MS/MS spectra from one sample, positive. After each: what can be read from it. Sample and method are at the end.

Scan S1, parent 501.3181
strong (>30%): 187.1465 [C14H19+] 409.3088 [C28H41O2+ loss of C2H4O4] 413.3030 [C27H41O3+ loss of C3H4O3] 501.3173 [precursor]
medium (5-30%): 175.1450 411.3269 [C28H43O2+ loss of C2H2O4] 419.2906 [C29H39O2+ loss of CH6O4] 424.3599 437.3106 455.3145 [C29H43O4+ loss of CH2O2]
Annotation: Best ion formula, uncertain: C30H45O6+. Estimated probability 0.65. RT = 5.9 min

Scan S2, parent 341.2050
strong (>30%): 323.1950 [C20H28NaO2+ loss of H2O] 341.2072 [precursor]
medium (5-30%): 109.0979 125.0967 [C8H13O+] 141.9976 225.1439 [C11H22NaO3+ loss of C9H8] 296.2576 301.2160 322.2666 324.2040
Annotation: Ion C20H30NaO3+, likely [M+Na]+ of C20H30O3; structure open. This ion alone may not settle the call. Estimated probability 0.77. RT = 5.9 min

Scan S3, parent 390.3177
strong (>30%): 240.2312 [C15H30NO+ loss of C6H14O4] 390.3202 [precursor]
medium (5-30%): 241.2357 311.2509 362.3235 [C20H44NO4+ loss of CO]
weak (<5%): 212.2345 [C14H30N+ loss of C7H14O5]
Annotation: Ion C21H44NO5+, likely [M+H]+ of C21H43NO5; structure open. A better scan would help confirm this. Estimated probability 0.74. RT = 6.0 min.
Ranked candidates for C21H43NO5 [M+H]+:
  16% CCCCCCCCCCCCN(C=O)CCOCCOCCOCCO (in silico)
  84% other

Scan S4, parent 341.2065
strong (>30%): 323.2014 [C20H28NaO2+ loss of H2O] 341.2074 [precursor]
medium (5-30%): 173.1257 176.1569 244.0214 248.1777 301.8932 321.2680 323.3175 339.1088
Annotation: Ion C20H30NaO3+, likely [M+Na]+ of C20H30O3; structure open. This ion alone may not settle the call. Estimated probability 0.71. RT = 5.9 min

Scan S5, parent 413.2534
strong (>30%): 151.0957 [C6H15O4+] 333.2992 [C19H41O4+ loss of SO3]
medium (5-30%): 334.3028
Annotation: Best ion formula, uncertain: C19H41O7S+. A better scan would help confirm this. Estimated probability 0.57. RT = 6.1 min.
Ranked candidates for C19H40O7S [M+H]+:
  26% 2-[2-(2-tridecoxyethoxy)ethoxy]ethyl hydrogen sulfate, CCCCCCCCCCCCCOCCOCCOCCOS(=O)(=O)O
  74% other

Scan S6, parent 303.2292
strong (>30%): 301.2141 303.2308 [precursor]
medium (5-30%): 109.1005 [C8H13+ loss of C12H18O2] 123.1157 [C9H15+ loss of C11H16O2] 149.1342 173.1302 [C13H17+ loss of C7H14O2] 193.1224 [C12H17O2+ loss of C8H14] 219.1399 [C14H19O2+ loss of C6H12] 255.2121 [C19H27+ loss of CH4O2] 257.2248 [C19H29+ loss of CH2O2]
Annotation: The ion is C20H31O2+. Estimated probability 0.98. RT = 5.9 min

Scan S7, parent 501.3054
strong (>30%): 421.3495 [C23H49O6+ loss of SO3]
medium (5-30%): 133.0872 [C6H13O3+] 177.1125 [C8H17O4+] 239.1486 315.2903 [C19H39O3+ loss of C4H10O6S] 422.3580 423.3536
Annotation: Tentatively CCCCCCCCCCCCCOCCOCCOCCOCCOCCOS(=O)(=O)O or a related isomer (C23H48O9S, [M+H]+). Estimated probability 0.61. RT = 6.2 min.
Ranked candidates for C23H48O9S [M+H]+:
  61% CCCCCCCCCCCCCOCCOCCOCCOCCOCCOS(=O)(=O)O
  39% other

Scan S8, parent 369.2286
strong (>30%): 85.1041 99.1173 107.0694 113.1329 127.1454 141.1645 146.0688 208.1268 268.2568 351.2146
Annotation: The ion is C17H37O6S+. A better scan would help confirm this. Much of the strong signal is not assigned to this ion. RT = 5.9 min

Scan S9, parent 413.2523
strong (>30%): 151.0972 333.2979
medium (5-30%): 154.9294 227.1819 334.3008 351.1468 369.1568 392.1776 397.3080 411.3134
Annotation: Best ion formula, uncertain: C19H41O7S+. A better scan would help confirm this. RT = 6.1 min

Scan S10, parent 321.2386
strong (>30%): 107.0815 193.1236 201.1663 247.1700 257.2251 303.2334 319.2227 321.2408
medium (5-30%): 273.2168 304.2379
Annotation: The ion is C20H33O3+. A better scan would help confirm this. RT = 5.9 min

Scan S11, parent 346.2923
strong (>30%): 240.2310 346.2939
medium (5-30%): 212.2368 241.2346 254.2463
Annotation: Formula candidates: C19H40NO4+ 0.14. RT = 6.0 min

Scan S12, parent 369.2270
strong (>30%): 85.1016 [C6H13+] 107.0702 [C4H11O3+] 127.1468 [C9H19+] 289.2727 [C17H37O3+ loss of SO3]
medium (5-30%): 113.1296 141.1723 167.0801 181.1811 187.0222 339.1134
Annotation: Ion C17H37O6S+, likely [M+H]+ of C17H36O6S; structure open. A better scan would help confirm this. Estimated probability 0.89. RT = 5.9 min.
Ranked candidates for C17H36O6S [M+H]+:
  22% 2-(2-tridecoxyethoxy)ethyl hydrogen sulfate, CCCCCCCCCCCCCOCCOCCOS(=O)(=O)O
  5% 2-(2-tridecan-2-yloxyethoxy)ethyl hydrogen sulfate, CCCCCCCCCCCC(C)OCCOCCOS(=O)(=O)O
  73% other

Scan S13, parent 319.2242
strong (>30%): 273.2200 [C19H29O+ loss of CH2O2] 319.2249 [precursor]
medium (5-30%): 147.1174 [C11H15+ loss of C9H16O3] 231.2125 [C17H27+ loss of C3H4O3] 255.2086 [C19H27+ loss of CH2O2 + H2O] 256.2150 274.2252 301.2142 [C20H29O2+ loss of H2O]
weak (<5%): 245.2268 [C18H29+ loss of C2H2O3] 303.2295
Annotation: Best ion formula, uncertain: C20H31O3+. Estimated probability 0.80. RT = 5.7 min.
Ranked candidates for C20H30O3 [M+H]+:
  18% Isosteviol, CC12CCC3C(CCC4C(C)(C(=O)O)CCCC34C)(CC1=O)C2
  82% other

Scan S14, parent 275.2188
strong (>30%): 183.1739 [C12H23O+ loss of C3H8O3] 257.2103 [C15H29O3+ loss of H2O]
medium (5-30%): 95.0843 [C7H11+ loss of C8H20O4] 165.1625 [C12H21+ loss of C3H10O4] 184.1745 258.2122 275.2211 [precursor]
weak (<5%): 97.1019 [C7H13+ loss of C8H18O4] 109.1039 201.1833 [C12H25O2+ loss of C3H6O2]
Annotation: Probably MG 12:0, C15H30O4, as [M+H]+. Estimated probability 0.77. RT = 5.7 min

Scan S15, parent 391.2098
strong (>30%): 311.2554 [C17H36NaO3+ loss of SO3]
medium (5-30%): 87.0806 [C5H11O+] 223.1472 237.0582 312.2619 313.2588 355.2770 375.2871 391.2078 [precursor]
weak (<5%): 314.2822
Annotation: Best ion formula, uncertain: C17H36NaO6S+. Estimated probability 0.72. RT = 5.9 min.
Ranked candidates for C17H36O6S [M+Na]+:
  41% 2-(2-tridecoxyethoxy)ethyl hydrogen sulfate, CCCCCCCCCCCCCOCCOCCOS(=O)(=O)O
  59% other

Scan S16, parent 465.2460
strong (>30%): 385.2908 [C20H42NaO5+ loss of SO3]
medium (5-30%): 386.2989 421.2191 [C18H38NaO7S+ loss of C2H4O] 436.2712
weak (<5%): 198.1201 199.1672 [C12H23O2+] 273.0395 309.1041 395.1455 423.1622
Annotation: Tentatively CCCCCCCCCCCCOCCOCCOCCOCCOS(=O)(=O)O or a related isomer (C20H42O8S, [M+Na]+). A better scan would help confirm this. Estimated probability 0.58. RT = 5.8 min.
Ranked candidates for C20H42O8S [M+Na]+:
  58% CCCCCCCCCCCCOCCOCCOCCOCCOS(=O)(=O)O
  42% other

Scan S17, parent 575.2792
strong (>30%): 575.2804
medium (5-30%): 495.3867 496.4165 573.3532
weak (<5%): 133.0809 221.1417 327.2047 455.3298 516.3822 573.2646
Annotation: Not annotated. RT = 5.9 min

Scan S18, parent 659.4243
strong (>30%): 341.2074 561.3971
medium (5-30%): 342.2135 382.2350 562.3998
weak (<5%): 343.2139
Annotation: Best ion formula, uncertain: C40H60NaO6+. This ion alone may not settle the call. Estimated probability 0.83. RT = 6.0 min

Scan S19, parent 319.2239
strong (>30%): 319.2254 [precursor]
medium (5-30%): 165.1287 [C11H17O+ loss of C9H14O2] 255.2093 [C19H27+ loss of CH2O2 + H2O] 271.2085 [C19H27O+ loss of CH4O2] 273.2186 [C19H29O+ loss of CH2O2] 274.2197 317.2110
weak (<5%): 191.1386 203.1439 [C14H19O+ loss of C6H12O2] 303.2275
Annotation: Best ion formula, uncertain: C20H31O3+. Estimated probability 0.90. RT = 5.9 min

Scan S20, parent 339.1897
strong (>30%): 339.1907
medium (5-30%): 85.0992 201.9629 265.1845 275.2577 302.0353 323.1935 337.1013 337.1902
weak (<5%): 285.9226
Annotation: The ion is C20H28NaO3+. This ion alone may not settle the call. RT = 5.8 min

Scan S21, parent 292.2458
strong (>30%): 183.1721 [C12H23O+ loss of C3H11NO3] 257.2121 [C15H29O3+ loss of H2O + NH3] 275.2195 [C15H31O4+ loss of NH3]
medium (5-30%): 107.0843 [C8H11+ loss of C7H23NO4] 184.1763 207.0417 245.2242 258.2154 273.2052 276.2177 [C14H30NO4+ loss of CH4]
Annotation: Probably MG 12:0, C15H30O4, as [M+NH4]+. Estimated probability 0.76. RT = 5.8 min

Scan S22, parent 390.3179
strong (>30%): 240.2302 [C15H30NO+ loss of C6H14O4] 390.3206 [precursor]
medium (5-30%): 212.2381 [C14H30N+ loss of C7H14O5] 241.2344 311.2572 [C19H35O3+ loss of C2H9NO2] 362.3273 [C20H44NO4+ loss of CO]
weak (<5%): 312.2617 363.3448
Annotation: Ion C21H44NO5+, likely [M+H]+ of C21H43NO5; structure open. A better scan would help confirm this. Estimated probability 0.75. RT = 6.0 min.
Ranked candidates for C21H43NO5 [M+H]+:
  16% CCCCCCCCCCCCN(C=O)CCOCCOCCOCCO (in silico)
  84% other

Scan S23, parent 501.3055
strong (>30%): 421.3504 [C23H49O6+ loss of SO3] 422.3562
medium (5-30%): 133.0842 [C6H13O3+] 187.1499 239.1488 423.3457 467.3460
weak (<5%): 183.2194 287.1451 377.3195
Annotation: Ion C23H49O9S+, likely [M+H]+ of C23H48O9S; structure open. This ion alone may not settle the call. Estimated probability 0.80. RT = 6.1 min

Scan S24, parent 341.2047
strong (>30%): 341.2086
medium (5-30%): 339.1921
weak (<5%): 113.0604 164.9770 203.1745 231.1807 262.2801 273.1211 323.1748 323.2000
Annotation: The ion is C20H30NaO3+. This ion alone may not settle the call. RT = 5.8 min

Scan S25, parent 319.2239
strong (>30%): 319.2254 [precursor]
medium (5-30%): 255.2074 [C19H27+ loss of CH2O2 + H2O] 273.2190 [C19H29O+ loss of CH2O2]
weak (<5%): 109.1000 [C8H13+] 165.1279 [C11H17O+ loss of C9H14O2] 191.1417 [C13H19O+ loss of C7H12O2] 231.1388 [C15H19O2+ loss of C5H12O] 257.2260 [C19H29+ loss of CH2O3] 301.2127 [C20H29O2+ loss of H2O] 303.2333
Annotation: Best ion formula, uncertain: C20H31O3+. Estimated probability 0.89. RT = 5.9 min.
Ranked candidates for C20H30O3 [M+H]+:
  25% Steviol, C=C1CC23CCC4C(C)(C(=O)O)CCCC4(C)C2CCC1(O)C3
  10% Isosteviol, CC12CCC3C(CCC4C(C)(C(=O)O)CCCC34C)(CC1=O)C2
  65% other

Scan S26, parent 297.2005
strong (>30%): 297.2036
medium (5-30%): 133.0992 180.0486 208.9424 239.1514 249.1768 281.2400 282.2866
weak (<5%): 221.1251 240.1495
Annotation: The ion is C15H30NaO4+. This ion alone may not settle the call. RT = 5.8 min

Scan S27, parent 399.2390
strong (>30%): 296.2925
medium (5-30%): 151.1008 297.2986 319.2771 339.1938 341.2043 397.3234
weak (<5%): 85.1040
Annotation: Best ion formula, uncertain: C18H39O7S+. A better scan would help confirm this. Much of the strong signal is not assigned to this ion. RT = 5.8 min

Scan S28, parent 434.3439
strong (>30%): 240.2312 [C15H30NO+ loss of C8H18O5] 434.3469 [precursor]
medium (5-30%): 212.2357 [C14H30N+] 241.2344 355.2809 [C21H39O4+ loss of C2H9NO2] 390.3212 [C21H44NO5+ loss of C2H4O]
Annotation: Ion C23H48NO6+, likely [M+H]+ of C23H47NO6; structure open. Estimated probability 0.83. RT = 6.0 min.
Ranked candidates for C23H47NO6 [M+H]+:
  23% CCCCCCCCCCCCN(C=O)CCOCCOCCOCCOCCO (in silico)
  77% other

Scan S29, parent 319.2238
strong (>30%): 273.2213 [C19H29O+ loss of CH2O2] 319.2255 [precursor]
medium (5-30%): 147.1165 [C11H15+ loss of C9H16O3] 231.2110 [C17H27+ loss of C3H4O3] 253.1941 [C19H25+ loss of CH6O3] 255.2088 [C19H27+ loss of CH2O2 + H2O] 274.2234 299.1957 301.2144 [C20H29O2+ loss of H2O] 317.2112
Annotation: Best ion formula, uncertain: C20H31O3+. Estimated probability 0.80. RT = 5.8 min.
Ranked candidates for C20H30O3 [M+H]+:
  19% Isosteviol, CC12CCC3C(CCC4C(C)(C(=O)O)CCCC34C)(CC1=O)C2
  81% other

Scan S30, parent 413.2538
strong (>30%): 151.0976 [C6H15O4+] 333.2999 [C19H41O4+ loss of SO3]
medium (5-30%): 89.0596 [C4H9O2+] 319.2795 334.3003
weak (<5%): 133.0800 152.1007
Annotation: Tentatively 2-[2-(2-tridecoxyethoxy)ethoxy]ethyl hydrogen sulfate, CCCCCCCCCCCCCOCCOCCOCCOS(=O)(=O)O or a related isomer (C19H40O7S, [M+H]+). A better scan would help confirm this. Estimated probability 0.54. RT = 6.1 min.
Ranked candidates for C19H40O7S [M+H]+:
  54% 2-[2-(2-tridecoxyethoxy)ethoxy]ethyl hydrogen sulfate, CCCCCCCCCCCCCOCCOCCOCCOS(=O)(=O)O
  46% other

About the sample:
Source: Homo sapiens
Instrument: maXis
Study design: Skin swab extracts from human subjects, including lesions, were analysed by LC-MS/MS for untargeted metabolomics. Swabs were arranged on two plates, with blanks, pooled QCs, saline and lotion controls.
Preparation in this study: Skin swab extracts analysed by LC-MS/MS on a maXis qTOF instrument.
Material: skin swab extract
Dataset: skin swabs
Repository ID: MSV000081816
